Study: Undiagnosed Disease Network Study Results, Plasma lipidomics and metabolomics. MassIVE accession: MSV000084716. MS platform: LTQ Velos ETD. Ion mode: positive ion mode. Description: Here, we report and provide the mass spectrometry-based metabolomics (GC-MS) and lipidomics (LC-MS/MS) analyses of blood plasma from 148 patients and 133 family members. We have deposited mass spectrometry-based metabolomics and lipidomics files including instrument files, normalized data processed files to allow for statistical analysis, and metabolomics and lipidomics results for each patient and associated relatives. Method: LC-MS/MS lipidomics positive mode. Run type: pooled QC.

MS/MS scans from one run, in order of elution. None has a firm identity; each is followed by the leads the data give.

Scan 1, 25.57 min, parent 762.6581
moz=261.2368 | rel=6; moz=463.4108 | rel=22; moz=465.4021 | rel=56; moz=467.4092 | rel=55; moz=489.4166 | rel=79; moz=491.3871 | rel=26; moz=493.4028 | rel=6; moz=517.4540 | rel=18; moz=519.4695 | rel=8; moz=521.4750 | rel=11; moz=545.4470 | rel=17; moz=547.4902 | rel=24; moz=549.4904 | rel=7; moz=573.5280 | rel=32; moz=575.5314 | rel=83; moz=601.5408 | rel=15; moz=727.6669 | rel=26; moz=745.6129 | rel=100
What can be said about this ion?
Assigned ions: 601.5408 C36H73O6+, 547.4902 C32H67O6+, 467.4092 C29H55O4+. Best ion formula, uncertain: C47H88NO6+.

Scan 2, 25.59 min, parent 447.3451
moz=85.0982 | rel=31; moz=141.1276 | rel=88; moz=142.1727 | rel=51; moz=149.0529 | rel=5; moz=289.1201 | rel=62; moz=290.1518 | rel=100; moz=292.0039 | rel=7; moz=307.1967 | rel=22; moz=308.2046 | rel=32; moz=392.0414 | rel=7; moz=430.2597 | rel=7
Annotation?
Best ion formula, uncertain: C28H47O4+.

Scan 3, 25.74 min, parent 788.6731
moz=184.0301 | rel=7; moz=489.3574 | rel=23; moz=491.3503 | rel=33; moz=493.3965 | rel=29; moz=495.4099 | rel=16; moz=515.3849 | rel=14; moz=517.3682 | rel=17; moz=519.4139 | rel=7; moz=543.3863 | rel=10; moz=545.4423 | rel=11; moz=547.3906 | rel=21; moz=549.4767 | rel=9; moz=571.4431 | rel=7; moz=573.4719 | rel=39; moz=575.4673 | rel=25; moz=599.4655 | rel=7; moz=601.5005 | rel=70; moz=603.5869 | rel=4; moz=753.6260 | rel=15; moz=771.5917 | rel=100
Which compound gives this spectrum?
Main product ions: 575.4673 C36H63O5+, 489.3574 C30H49O5+. Best ion formula, uncertain: C49H90NO6+.

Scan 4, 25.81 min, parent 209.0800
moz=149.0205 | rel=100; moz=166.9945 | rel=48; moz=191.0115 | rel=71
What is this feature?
Best ion formula, uncertain: C11H13O4+. This scan alone may not settle the call. Much of the strong signal is not assigned to this ion.

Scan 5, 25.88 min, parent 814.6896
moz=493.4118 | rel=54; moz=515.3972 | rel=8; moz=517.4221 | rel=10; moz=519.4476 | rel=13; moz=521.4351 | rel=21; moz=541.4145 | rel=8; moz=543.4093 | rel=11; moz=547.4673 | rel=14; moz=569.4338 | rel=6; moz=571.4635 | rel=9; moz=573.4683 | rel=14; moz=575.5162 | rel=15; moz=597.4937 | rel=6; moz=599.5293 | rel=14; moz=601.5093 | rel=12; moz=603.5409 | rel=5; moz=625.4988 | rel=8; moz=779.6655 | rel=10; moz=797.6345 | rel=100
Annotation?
Best ion formula, uncertain: C51H92NO6+.

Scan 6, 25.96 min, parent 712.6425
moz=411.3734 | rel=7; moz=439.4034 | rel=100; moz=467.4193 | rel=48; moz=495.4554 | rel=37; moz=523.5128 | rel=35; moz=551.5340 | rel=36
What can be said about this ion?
Best ion formula, uncertain: C43H86NO6+.

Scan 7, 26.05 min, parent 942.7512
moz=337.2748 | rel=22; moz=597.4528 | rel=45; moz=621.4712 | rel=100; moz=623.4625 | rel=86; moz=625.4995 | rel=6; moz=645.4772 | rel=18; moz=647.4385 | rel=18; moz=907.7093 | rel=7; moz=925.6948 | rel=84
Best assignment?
Assigned ions: 625.4995 C44H65O2+, 623.4625 C40H63O5+. Best ion formula, uncertain: C61H100NO6+.

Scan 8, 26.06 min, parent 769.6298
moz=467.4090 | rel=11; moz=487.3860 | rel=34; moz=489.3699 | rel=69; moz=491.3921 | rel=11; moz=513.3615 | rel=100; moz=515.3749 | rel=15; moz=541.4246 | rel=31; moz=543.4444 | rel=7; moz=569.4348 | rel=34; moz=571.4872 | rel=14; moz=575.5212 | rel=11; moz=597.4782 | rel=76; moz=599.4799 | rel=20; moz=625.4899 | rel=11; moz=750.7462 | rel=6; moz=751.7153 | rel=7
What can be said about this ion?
The ion is C47H86NaO6+. This scan alone may not settle the call.

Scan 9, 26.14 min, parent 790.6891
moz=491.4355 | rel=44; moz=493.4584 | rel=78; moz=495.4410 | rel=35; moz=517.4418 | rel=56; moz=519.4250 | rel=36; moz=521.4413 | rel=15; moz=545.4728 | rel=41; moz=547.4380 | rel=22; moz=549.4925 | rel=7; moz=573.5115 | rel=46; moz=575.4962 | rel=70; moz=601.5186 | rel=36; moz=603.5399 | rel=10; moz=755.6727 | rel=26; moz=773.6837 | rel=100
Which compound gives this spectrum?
Fragment formulas: 601.5186 C39H69O4+, 495.4410 C31H59O4+, 493.4584 C32H61O3+. Best ion formula, uncertain: C49H92NO6+.

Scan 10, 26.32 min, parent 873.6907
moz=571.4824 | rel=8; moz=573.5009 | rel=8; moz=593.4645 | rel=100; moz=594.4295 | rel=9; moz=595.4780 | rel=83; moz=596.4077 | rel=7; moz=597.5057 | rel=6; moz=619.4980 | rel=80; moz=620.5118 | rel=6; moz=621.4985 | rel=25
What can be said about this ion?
Best ion formula, uncertain: C55H94NaO6+. This scan alone may not settle the call.

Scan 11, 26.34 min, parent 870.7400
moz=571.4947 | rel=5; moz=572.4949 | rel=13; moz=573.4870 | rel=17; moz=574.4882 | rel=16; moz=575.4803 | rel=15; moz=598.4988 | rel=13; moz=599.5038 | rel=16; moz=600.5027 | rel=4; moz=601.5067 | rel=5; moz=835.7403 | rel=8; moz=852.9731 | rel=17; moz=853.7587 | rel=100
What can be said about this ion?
Best ion formula, uncertain: C55H98NO6+. The selected precursor is its M+2 isotope peak.

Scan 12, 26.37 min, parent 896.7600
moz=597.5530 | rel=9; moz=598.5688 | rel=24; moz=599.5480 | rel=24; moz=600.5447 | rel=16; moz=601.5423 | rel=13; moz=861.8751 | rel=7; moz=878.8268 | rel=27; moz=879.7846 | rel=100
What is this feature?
Best ion formula, uncertain: C57H100NO6+. The selected precursor is its M+2 isotope peak.

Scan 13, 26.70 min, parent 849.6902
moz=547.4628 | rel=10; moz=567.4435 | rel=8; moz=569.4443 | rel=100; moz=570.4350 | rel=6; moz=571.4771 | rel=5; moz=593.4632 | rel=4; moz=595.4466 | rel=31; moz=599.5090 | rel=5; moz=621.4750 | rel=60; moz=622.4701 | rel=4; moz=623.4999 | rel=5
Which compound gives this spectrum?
The ion is C53H94NaO6+.

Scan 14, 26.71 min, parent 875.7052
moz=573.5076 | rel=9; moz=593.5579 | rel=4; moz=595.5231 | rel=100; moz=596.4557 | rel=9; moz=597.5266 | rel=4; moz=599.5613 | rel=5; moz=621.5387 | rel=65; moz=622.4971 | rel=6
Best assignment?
Best ion formula, uncertain: C55H96NaO6+.

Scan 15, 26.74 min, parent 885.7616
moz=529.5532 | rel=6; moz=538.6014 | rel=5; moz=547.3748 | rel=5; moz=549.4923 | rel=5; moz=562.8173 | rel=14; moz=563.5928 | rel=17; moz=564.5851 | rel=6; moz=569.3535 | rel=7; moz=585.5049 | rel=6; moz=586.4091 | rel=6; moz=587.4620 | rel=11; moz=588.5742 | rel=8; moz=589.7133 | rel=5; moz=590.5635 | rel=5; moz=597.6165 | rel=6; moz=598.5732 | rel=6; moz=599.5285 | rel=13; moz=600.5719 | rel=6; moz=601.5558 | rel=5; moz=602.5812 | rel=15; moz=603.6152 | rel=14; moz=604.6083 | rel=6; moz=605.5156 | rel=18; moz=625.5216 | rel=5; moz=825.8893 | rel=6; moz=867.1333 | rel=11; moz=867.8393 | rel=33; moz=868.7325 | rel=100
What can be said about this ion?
Best ion formula, uncertain: C55H101N2O6+. Another ion of the same compound would help confirm this.

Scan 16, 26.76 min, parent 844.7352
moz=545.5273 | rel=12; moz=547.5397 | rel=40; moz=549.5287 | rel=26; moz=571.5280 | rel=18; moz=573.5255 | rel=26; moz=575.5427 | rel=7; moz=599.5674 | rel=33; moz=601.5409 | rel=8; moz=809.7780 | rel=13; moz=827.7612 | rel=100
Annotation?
The ion is C53H98NO6+. This scan alone may not settle the call.

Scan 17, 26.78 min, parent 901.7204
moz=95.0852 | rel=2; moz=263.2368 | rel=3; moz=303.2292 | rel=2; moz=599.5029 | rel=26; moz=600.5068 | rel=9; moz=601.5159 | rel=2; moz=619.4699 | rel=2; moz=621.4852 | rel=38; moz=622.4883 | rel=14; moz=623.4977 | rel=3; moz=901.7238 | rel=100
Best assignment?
Best ion formula, uncertain: C57H98NaO6+.

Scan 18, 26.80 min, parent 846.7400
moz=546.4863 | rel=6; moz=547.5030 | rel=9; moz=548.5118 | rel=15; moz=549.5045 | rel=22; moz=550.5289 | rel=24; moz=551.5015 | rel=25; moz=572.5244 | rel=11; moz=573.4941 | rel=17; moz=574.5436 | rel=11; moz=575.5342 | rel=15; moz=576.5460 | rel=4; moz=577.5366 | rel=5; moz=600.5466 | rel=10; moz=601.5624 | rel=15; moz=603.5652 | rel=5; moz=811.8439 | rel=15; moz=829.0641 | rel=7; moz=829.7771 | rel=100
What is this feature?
Best ion formula, uncertain: C53H98NO6+. The selected precursor is its M+2 isotope peak.

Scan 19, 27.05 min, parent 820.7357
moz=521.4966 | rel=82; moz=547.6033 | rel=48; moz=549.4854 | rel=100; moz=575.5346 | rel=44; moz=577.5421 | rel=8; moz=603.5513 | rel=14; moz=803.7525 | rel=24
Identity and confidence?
Best ion formula, uncertain: C51H98NO6+.
